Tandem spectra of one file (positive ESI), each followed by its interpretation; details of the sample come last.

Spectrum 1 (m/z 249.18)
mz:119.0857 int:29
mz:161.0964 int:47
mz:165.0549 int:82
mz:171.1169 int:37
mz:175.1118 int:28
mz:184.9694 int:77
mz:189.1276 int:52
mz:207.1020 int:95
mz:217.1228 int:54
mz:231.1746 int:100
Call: Not annotated. It comes off at 548 s.

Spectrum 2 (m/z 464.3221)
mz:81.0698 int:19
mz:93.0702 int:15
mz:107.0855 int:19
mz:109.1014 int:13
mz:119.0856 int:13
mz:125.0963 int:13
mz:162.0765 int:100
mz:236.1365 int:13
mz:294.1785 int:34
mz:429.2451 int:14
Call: Fragments with one fitting formula: 162.0765 C6H12NO4+, 125.0963 C8H13O+, 119.0856 C9H11+, 109.1014 C8H13+, 107.0855 C8H11+, 93.0702 C7H9+, 81.0698 C6H9+. It comes off at 561 s.

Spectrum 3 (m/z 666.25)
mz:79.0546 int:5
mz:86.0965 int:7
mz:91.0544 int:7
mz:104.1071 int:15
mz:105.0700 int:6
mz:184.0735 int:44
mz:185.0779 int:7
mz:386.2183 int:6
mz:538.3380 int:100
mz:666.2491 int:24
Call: Fragments with one fitting formula: 105.0700 C8H9+, 104.1071 C5H14NO+, 91.0544 C7H7+, 86.0965 C5H12N+, 79.0546 C6H7+. It comes off at 562 s.

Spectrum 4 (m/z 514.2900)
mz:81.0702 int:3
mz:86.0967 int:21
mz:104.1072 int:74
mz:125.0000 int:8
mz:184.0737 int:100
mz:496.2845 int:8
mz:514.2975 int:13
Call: Fragments with one fitting formula: 104.1072 C5H14NO+, 86.0967 C5H12N+. It comes off at 565 s.

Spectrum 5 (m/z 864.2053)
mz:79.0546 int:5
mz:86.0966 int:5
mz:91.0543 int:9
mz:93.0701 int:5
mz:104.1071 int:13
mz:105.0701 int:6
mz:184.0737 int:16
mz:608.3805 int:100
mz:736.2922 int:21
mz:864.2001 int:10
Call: Fragments with one fitting formula: 105.0701 C8H9+, 104.1071 C5H14NO+, 93.0701 C7H9+, 91.0543 C7H7+, 79.0546 C6H7+. It comes off at 573 s.

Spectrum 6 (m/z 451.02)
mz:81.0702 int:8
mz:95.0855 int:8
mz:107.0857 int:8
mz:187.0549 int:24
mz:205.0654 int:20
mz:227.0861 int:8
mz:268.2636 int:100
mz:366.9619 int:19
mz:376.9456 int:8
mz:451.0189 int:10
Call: Fragments with one fitting formula: 107.0857 C8H11+, 95.0855 C7H11+, 81.0702 C6H9+. It comes off at 574 s.

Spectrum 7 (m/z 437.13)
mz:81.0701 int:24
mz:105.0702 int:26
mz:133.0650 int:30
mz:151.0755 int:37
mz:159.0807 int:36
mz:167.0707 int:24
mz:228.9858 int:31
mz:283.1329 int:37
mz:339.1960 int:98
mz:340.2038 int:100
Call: Fragments with one fitting formula: 105.0702 C8H9+, 81.0701 C6H9+. It comes off at 577 s.

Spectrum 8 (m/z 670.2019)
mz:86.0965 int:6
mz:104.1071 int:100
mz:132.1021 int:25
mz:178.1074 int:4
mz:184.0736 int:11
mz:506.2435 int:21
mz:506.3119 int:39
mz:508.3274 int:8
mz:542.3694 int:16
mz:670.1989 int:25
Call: Fragments with one fitting formula: 132.1021 C6H14NO2+, 104.1071 C5H14NO+, 86.0965 C5H12N+. It comes off at 582 s.

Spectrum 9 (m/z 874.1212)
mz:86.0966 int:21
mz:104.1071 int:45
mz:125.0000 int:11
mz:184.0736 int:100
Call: Fragments with one fitting formula: 104.1071 C5H14NO+, 86.0966 C5H12N+. It comes off at 583 s.

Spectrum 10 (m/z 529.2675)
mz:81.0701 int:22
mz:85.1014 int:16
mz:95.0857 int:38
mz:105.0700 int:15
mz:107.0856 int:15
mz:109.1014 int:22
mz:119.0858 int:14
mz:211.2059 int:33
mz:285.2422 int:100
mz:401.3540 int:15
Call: Fragments with one fitting formula: 119.0858 C9H11+, 109.1014 C8H13+, 107.0856 C8H11+, 105.0700 C8H9+, 95.0857 C7H11+, 85.1014 C6H13+, 81.0701 C6H9+. It comes off at 585 s.

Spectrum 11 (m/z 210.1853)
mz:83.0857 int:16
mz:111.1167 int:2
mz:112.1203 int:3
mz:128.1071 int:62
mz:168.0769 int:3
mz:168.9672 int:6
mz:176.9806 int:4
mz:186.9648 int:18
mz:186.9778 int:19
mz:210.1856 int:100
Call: Fragments with one fitting formula: 128.1071 C7H14NO+, 83.0857 C6H11+. It comes off at 588 s.

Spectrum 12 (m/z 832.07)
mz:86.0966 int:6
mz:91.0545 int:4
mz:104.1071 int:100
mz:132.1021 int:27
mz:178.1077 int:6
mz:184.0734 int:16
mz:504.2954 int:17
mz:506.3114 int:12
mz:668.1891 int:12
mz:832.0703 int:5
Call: Fragments with one fitting formula: 132.1021 C6H14NO2+, 104.1071 C5H14NO+, 86.0966 C5H12N+. It comes off at 596 s.

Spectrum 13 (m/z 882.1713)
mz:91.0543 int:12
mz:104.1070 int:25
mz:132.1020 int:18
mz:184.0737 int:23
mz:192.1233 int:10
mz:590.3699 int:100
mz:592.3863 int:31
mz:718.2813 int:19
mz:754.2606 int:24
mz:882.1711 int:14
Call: Fragments with one fitting formula: 132.1020 C6H14NO2+, 104.1070 C5H14NO+, 91.0543 C7H7+. It comes off at 602 s.

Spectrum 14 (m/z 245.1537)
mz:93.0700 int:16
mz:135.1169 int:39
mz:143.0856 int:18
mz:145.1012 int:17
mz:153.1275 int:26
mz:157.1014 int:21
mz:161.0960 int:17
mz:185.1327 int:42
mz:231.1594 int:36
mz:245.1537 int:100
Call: Fragments with one fitting formula: 157.1014 C12H13+, 153.1275 C10H17O+, 145.1012 C11H13+, 143.0856 C11H11+, 135.1169 C10H15+, 93.0700 C7H9+. It comes off at 609 s.

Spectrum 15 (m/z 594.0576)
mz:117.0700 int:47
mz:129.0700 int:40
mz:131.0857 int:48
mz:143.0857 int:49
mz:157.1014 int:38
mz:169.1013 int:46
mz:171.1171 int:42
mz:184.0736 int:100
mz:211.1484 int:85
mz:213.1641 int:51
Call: Fragments with one fitting formula: 171.1171 C13H15+, 169.1013 C13H13+, 157.1014 C12H13+, 143.0857 C11H11+, 131.0857 C10H11+, 129.0700 C10H9+, 117.0700 C9H9+. It comes off at 617 s.

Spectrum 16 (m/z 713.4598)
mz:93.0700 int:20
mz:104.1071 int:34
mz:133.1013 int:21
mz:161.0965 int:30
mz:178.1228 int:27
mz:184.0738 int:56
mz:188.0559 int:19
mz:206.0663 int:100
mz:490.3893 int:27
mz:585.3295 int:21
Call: Fragments with one fitting formula: 133.1013 C10H13+, 104.1071 C5H14NO+, 93.0700 C7H9+. It comes off at 621 s.

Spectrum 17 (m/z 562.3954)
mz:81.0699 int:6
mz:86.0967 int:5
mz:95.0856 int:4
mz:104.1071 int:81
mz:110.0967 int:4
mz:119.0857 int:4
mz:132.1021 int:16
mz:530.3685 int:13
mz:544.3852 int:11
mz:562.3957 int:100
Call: Fragments with one fitting formula: 132.1021 C6H14NO2+, 119.0857 C9H11+, 110.0967 C7H12N+, 104.1071 C5H14NO+, 95.0856 C7H11+, 86.0967 C5H12N+, 81.0699 C6H9+. It comes off at 623 s.

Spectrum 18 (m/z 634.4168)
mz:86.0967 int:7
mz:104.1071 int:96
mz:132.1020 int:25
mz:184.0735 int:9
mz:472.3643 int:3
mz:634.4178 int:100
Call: Fragments with one fitting formula: 132.1020 C6H14NO2+, 104.1071 C5H14NO+, 86.0967 C5H12N+. It comes off at 626 s.

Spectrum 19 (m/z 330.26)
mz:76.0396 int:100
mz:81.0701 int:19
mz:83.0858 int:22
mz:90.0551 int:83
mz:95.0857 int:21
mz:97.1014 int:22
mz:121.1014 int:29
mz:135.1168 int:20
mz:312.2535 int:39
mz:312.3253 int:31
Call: Fragments with one fitting formula: 121.1014 C9H13+, 97.1014 C7H13+, 95.0857 C7H11+, 90.0551 C3H8NO2+, 83.0858 C6H11+, 81.0701 C6H9+, 76.0396 C2H6NO2+. It comes off at 628 s.

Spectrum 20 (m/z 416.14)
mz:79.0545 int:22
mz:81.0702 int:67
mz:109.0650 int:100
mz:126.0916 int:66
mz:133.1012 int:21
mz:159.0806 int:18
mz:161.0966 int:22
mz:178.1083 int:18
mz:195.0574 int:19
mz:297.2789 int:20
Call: Fragments with one fitting formula: 133.1012 C10H13+, 126.0916 C7H12NO+, 109.0650 C7H9O+, 81.0702 C6H9+, 79.0545 C6H7+. It comes off at 630 s.

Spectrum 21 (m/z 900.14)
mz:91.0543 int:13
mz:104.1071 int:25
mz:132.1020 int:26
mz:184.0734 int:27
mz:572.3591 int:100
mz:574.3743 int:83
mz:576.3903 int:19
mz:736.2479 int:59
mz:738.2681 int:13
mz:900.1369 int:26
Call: Fragments with one fitting formula: 132.1020 C6H14NO2+, 104.1071 C5H14NO+, 91.0543 C7H7+. It comes off at 632 s.

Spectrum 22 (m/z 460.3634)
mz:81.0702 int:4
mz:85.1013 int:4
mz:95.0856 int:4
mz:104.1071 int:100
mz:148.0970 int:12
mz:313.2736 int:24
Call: Fragments with one fitting formula: 148.0970 C6H14NO3+, 104.1071 C5H14NO+. It comes off at 633 s.

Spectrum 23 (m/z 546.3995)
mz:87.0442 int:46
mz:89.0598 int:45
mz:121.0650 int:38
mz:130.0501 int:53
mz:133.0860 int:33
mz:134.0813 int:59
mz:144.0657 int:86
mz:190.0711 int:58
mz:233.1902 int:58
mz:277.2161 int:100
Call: Fragments with one fitting formula: 144.0657 C6H10NO3+, 134.0813 C5H12NO3+, 133.0860 C6H13O3+, 130.0501 C5H8NO3+, 121.0650 C8H9O+, 89.0598 C4H9O2+, 87.0442 C4H7O2+. It comes off at 633 s.

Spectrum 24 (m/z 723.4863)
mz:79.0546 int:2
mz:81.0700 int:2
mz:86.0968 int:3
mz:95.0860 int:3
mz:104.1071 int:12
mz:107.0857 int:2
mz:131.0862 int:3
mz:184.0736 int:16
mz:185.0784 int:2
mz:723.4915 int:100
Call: Fragments with one fitting formula: 131.0862 C10H11+, 107.0857 C8H11+, 104.1071 C5H14NO+, 95.0860 C7H11+, 86.0968 C5H12N+, 81.0700 C6H9+, 79.0546 C6H7+. It comes off at 633 s.

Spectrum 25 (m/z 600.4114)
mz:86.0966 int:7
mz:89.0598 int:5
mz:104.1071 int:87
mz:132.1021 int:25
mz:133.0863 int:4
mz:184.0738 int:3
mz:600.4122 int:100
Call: Fragments with one fitting formula: 132.1021 C6H14NO2+, 104.1071 C5H14NO+, 89.0598 C4H9O2+, 86.0966 C5H12N+. It comes off at 637 s.

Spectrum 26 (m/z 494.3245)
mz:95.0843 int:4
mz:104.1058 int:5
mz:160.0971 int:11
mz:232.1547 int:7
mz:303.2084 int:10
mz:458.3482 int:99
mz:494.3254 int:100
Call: Fragments with one fitting formula: 160.0971 C7H14NO3+. It comes off at 638 s.

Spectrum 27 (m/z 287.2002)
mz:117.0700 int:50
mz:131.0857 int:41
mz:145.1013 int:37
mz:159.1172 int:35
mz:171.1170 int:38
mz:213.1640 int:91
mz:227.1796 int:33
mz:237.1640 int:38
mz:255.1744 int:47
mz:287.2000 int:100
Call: Fragments with one fitting formula: 171.1170 C13H15+, 159.1172 C12H15+, 145.1013 C11H13+, 131.0857 C10H11+, 117.0700 C9H9+. It comes off at 639 s.

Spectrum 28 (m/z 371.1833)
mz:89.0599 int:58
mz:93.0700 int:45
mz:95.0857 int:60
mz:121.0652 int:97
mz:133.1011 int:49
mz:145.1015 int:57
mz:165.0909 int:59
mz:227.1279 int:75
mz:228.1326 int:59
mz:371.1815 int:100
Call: Fragments with one fitting formula: 145.1015 C11H13+, 133.1011 C10H13+, 121.0652 C8H9O+, 95.0857 C7H11+, 93.0700 C7H9+, 89.0599 C4H9O2+. It comes off at 646 s.

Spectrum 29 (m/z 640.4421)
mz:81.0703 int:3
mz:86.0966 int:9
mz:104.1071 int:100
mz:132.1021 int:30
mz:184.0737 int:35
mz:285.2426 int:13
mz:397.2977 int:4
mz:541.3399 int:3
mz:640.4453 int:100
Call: Fragments with one fitting formula: 132.1021 C6H14NO2+, 104.1071 C5H14NO+, 86.0966 C5H12N+. It comes off at 647 s.

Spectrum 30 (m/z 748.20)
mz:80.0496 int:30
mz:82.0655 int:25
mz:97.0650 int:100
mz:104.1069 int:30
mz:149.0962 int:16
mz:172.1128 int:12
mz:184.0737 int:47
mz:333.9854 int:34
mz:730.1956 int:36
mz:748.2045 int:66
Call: Fragments with one fitting formula: 172.1128 C12H14N+, 149.0962 C10H13O+, 104.1069 C5H14NO+, 97.0650 C6H9O+, 82.0655 C5H8N+, 80.0496 C5H6N+. It comes off at 647 s.

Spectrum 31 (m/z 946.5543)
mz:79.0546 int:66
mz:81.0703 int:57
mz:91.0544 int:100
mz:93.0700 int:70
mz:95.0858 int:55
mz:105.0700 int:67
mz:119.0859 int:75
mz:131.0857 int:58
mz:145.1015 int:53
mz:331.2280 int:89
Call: Fragments with one fitting formula: 145.1015 C11H13+, 131.0857 C10H11+, 119.0859 C9H11+, 105.0700 C8H9+, 95.0858 C7H11+, 93.0700 C7H9+, 91.0544 C7H7+, 81.0703 C6H9+, 79.0546 C6H7+. It comes off at 670 s.

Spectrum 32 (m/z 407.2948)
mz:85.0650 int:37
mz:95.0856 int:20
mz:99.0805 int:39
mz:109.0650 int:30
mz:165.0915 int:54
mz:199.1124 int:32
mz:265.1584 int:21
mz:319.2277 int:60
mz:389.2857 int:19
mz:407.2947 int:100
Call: Fragments with one fitting formula: 109.0650 C7H9O+, 99.0805 C6H11O+, 95.0856 C7H11+, 85.0650 C5H9O+. It comes off at 671 s.

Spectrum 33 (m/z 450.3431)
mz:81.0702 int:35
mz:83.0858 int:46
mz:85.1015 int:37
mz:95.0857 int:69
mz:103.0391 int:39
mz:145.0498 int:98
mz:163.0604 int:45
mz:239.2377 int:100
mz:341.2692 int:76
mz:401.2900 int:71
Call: Fragments with one fitting formula: 163.0604 C6H11O5+, 145.0498 C6H9O4+, 103.0391 C4H7O3+, 95.0857 C7H11+, 85.1015 C6H13+, 83.0858 C6H11+, 81.0702 C6H9+. It comes off at 683 s.

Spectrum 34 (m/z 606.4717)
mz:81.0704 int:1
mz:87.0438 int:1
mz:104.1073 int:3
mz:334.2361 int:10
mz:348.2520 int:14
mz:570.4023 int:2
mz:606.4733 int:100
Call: Fragments with one fitting formula: 104.1073 C5H14NO+. It comes off at 695 s.

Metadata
Organism listed for the study: Pseudonitzschia
Acquired on: Q-Exactive
Study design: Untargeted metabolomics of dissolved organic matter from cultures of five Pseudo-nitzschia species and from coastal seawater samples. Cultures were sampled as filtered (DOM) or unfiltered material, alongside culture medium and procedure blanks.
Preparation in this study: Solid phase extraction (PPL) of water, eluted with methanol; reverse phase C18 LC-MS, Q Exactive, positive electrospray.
Extract: unfiltered
Material: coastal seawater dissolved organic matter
Setting: coastal seawater site
Study: Pseudonitzschia Metabolomes
Repository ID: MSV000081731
